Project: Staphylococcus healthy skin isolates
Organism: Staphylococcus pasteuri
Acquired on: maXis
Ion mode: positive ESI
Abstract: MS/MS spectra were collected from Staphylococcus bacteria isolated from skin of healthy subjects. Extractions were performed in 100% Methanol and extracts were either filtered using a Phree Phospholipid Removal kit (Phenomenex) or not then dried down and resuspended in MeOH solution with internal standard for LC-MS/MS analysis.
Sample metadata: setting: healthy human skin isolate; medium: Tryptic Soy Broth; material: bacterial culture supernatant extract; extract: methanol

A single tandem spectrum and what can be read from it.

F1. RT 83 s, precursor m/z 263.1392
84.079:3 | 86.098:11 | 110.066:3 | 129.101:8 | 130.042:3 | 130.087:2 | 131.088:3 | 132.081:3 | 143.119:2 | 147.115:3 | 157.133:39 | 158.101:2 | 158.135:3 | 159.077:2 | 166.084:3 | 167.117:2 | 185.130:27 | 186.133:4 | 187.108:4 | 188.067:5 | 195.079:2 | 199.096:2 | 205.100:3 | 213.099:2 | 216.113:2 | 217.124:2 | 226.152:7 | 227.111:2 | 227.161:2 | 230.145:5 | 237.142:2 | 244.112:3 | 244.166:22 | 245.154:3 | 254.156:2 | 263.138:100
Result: Low-mass fragments fit 86.098 C5H12N+, 84.079 C5H10N+. Commonly read as 86.098 (leucine or isoleucine immonium), though other structures fit.
